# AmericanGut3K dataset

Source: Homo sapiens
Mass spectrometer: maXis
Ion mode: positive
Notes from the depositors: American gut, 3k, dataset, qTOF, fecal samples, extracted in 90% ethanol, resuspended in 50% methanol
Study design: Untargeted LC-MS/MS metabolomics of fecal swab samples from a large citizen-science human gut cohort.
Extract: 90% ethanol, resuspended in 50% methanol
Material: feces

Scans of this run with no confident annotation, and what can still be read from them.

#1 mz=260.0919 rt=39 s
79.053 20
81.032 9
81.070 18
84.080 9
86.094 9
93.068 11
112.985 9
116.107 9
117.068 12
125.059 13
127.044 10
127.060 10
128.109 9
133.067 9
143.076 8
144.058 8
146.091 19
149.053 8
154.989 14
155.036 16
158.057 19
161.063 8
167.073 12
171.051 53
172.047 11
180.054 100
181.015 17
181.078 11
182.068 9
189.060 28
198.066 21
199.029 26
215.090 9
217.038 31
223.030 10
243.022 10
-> Small ions: 81.070 C6H9+, 79.053 C6H7+.

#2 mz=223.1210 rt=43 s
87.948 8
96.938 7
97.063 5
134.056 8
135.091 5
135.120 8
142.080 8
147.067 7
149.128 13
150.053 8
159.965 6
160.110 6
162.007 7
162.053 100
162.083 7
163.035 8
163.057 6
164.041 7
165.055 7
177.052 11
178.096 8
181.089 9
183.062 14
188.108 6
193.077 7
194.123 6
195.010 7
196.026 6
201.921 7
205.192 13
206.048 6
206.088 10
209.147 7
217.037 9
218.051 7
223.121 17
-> Small ions: 149.128 C6H17N2O2+, 135.091 C8H11N2+.

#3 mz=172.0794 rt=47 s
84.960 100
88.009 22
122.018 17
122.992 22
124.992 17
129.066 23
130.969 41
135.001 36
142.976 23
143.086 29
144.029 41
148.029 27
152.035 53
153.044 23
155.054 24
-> Neutral losses: NH3 to 155.054.

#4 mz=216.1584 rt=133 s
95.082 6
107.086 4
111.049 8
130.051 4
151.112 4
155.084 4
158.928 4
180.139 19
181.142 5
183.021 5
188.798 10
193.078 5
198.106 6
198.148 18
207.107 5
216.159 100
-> Best ion formula, uncertain: C11H22NO3+.

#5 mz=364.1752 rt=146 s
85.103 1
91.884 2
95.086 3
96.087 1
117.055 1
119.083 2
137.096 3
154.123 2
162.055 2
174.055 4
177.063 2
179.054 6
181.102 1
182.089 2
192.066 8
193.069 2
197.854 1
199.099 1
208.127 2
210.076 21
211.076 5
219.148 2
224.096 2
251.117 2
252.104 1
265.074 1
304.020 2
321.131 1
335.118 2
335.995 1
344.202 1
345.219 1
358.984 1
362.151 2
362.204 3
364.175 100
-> Best ion formula, uncertain: C19H26NO6+.
Annotated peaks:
- 364.175 C19H26NO6+ precursor
- 321.131 C17H21O6+
- 210.076 C10H12NO4+
- 192.066 C10H10NO3+
- 179.054 C6H11O6+
- 174.055 C10H8NO2+
- 162.055 C9H8NO2+
- 154.123 C9H16NO+
- 137.096 C9H13O+
- 117.055 C5H9O3+

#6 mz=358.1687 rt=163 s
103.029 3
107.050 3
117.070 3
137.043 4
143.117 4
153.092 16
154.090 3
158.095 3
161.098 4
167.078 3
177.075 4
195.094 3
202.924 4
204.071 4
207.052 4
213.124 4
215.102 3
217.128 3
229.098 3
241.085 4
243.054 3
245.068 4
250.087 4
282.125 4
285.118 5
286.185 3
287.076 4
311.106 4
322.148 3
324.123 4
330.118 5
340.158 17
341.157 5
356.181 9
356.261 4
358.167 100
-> Neutral losses: H2O to 340.158, 2 H2O to 322.148. Small ions: 117.070 C9H9+.

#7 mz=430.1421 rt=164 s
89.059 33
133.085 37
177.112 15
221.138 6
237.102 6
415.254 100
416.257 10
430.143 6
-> Composition C21H24N3O5S+; not identified further. A better scan would help confirm this. Some main peaks are unassigned, so the spectrum may be mixed.

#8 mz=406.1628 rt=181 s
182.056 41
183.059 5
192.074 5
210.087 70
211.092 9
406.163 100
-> Best ion formula, uncertain: C19H25ClN5O3+.
Annotated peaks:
- 406.163 C19H25ClN5O3+ precursor
- 210.087 C9H12N3O3+
- 182.056 C7H8N3O3+
